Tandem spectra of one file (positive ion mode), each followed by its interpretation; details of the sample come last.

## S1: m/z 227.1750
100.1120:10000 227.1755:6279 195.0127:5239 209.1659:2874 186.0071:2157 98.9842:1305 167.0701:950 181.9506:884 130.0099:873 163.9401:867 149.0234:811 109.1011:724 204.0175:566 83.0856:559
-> Ion C12H23N2O2+, likely [M+H]+ of C12H22N2O2; structure open. Elutes at 1.3 min.

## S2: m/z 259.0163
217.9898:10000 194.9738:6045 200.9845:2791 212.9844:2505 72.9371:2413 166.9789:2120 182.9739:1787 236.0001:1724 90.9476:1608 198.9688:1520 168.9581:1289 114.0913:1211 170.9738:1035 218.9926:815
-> Reads as inorganic or metal-containing ion. Elutes at 1.4 min.

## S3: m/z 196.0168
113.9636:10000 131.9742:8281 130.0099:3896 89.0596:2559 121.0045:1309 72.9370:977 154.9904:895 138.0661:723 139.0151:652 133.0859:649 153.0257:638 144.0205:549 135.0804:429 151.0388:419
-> Probably not a sample metabolite as such: iron adduct ion, FeC6H10N3O+. Elutes at 1.4 min.

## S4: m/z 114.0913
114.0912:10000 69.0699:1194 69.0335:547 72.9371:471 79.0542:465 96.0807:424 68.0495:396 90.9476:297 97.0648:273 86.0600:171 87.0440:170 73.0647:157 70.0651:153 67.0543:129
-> Ion C6H12NO+, likely [M+H]+ of C6H11NO; structure open. Elutes at 1.4 min.
Peak formulas, by exact mass: m/z 67.0543 C5H7+ (loss of CH5NO); m/z 68.0495 C4H6N+ (loss of C2H6O); m/z 69.0335 C4H5O+ (loss of C2H7N); m/z 69.0699 C5H9+ (loss of CH3NO); m/z 70.0651 C4H8N+ (loss of C2H4O); m/z 73.0647 C4H9O+ (loss of C2H3N); m/z 79.0542 C6H7+ (loss of H2O + NH3); m/z 86.0600 C4H8NO+ (loss of C2H4); m/z 96.0807 C6H10N+ (loss of H2O); m/z 97.0648 C6H9O+ (loss of NH3); m/z 114.0912 precursor
Chance of each structure: Caprolactam, OC1=NCCCCC1 as [M+H]+ 45%; Aminocaproic acid, NCCCCCC(=O)O as [M+H-H2O]+ 4%; other 51%

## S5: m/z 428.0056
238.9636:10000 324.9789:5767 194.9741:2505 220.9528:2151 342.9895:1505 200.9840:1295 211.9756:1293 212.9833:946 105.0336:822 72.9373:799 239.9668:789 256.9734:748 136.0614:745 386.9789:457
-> Probably not a sample metabolite as such: iron adduct ion, FeC18H14NO8+. Elutes at 1.3 min.

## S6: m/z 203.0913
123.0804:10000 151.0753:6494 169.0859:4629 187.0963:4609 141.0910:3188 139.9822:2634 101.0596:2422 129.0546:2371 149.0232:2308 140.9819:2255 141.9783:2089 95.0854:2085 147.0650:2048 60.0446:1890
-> The ion is C9H15O5+. A better scan would help confirm this. Elutes at 1.3 min.
Peak formulas, by exact mass: m/z 95.0854 C7H11+ (loss of C2H4O5); m/z 101.0596 C5H9O2+ (loss of C4H6O3); m/z 123.0804 C8H11O+ (loss of CH4O4); m/z 129.0546 C6H9O3+ (loss of C3H6O2); m/z 141.0910 C8H13O2+ (loss of CH2O3); m/z 147.0650 C6H11O4+ (loss of C3H4O)

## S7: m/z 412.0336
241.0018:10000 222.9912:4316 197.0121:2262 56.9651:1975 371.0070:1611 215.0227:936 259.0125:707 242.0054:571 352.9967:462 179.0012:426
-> Reads as metal adduct ion. Elutes at 1.4 min.

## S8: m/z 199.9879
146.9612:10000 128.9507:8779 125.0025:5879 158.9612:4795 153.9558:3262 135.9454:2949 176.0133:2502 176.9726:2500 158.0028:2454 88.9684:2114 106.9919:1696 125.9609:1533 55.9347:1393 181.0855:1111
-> Probably not a sample metabolite as such: iron adduct ion, FeC5H8N2O3+. Elutes at 1.3 min.

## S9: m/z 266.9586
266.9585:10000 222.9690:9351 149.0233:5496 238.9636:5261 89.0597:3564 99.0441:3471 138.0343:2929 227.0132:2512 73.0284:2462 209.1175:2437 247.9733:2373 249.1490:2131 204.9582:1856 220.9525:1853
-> Losses from the precursor: CO to 238.9636, CO2 to 222.9690, CH2O2 to 220.9525. Elutes at 1.4 min.

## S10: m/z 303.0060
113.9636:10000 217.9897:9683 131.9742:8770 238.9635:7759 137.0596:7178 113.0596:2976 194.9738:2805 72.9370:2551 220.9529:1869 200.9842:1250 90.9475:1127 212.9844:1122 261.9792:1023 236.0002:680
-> Probably not a sample metabolite as such: iron adduct ion, FeC12H11N2O4+. Elutes at 1.4 min.

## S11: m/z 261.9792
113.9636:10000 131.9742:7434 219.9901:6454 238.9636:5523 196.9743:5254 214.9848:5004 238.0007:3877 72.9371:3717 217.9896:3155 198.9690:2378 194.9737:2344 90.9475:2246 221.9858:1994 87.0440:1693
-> Probably not a sample metabolite as such: iron adduct ion, FeC10H8NO4+. Elutes at 1.4 min.

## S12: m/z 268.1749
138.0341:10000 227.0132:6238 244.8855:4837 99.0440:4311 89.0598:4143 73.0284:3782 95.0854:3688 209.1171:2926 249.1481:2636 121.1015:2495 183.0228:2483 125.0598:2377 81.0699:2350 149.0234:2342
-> Best ion formula, uncertain: C11H26NO6+. A better scan would help confirm this. Elutes at 1.3 min.
Peak formulas, by exact mass: m/z 73.0284 C3H5O2+ (loss of C8H21NO4); m/z 81.0699 C6H9+ (loss of C5H17NO6); m/z 89.0598 C4H9O2+ (loss of C7H17NO4); m/z 95.0854 C7H11+ (loss of C4H15NO6); m/z 99.0440 C5H7O2+ (loss of C6H19NO4); m/z 121.1015 C9H13+ (loss of C2H13NO6); m/z 125.0598 C7H9O2+ (loss of C4H17NO4)

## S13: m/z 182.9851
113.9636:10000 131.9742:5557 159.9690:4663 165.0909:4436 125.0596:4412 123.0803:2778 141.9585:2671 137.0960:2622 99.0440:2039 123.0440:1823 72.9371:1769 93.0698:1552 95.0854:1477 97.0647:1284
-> Probably not a sample metabolite as such: iron adduct ion, FeC5H7N2O2+. Elutes at 1.4 min.

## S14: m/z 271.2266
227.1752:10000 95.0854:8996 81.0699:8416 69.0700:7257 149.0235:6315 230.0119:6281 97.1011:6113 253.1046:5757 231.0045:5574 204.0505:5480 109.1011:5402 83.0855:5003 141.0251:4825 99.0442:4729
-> Ion C16H31O3+, likely [M+H]+ of C16H30O3; structure open. Elutes at 1.3 min.
Peak formulas, by exact mass: m/z 69.0700 C5H9+; m/z 81.0699 C6H9+ (loss of C10H22O3); m/z 83.0855 C6H11+ (loss of C10H20O3); m/z 95.0854 C7H11+ (loss of C9H20O3); m/z 97.1011 C7H13+ (loss of C9H18O3); m/z 99.0442 C5H7O2+ (loss of C11H24O); m/z 109.1011 C8H13+ (loss of C8H18O3)

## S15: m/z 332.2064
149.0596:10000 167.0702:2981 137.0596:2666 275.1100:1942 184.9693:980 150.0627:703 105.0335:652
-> Ion C16H30NO6+, likely [M+NH4]+ of C16H26O6; structure open. A better scan would help confirm this. Elutes at 1.4 min.
Peak formulas, by exact mass: m/z 105.0335 C7H5O+; m/z 137.0596 C8H9O2+ (loss of C8H21NO4); m/z 149.0596 C9H9O2+ (loss of C7H21NO4); m/z 167.0702 C9H11O3+ (loss of C7H19NO3)

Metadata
Source given for the study: built environment
Instrument: Q Exactive
Setting: research building
Surface location: stair_handrail
Method: C18 positive ESI Q Exactive Plus
Extract: 50% ethanol
Material: wood surface swab
Data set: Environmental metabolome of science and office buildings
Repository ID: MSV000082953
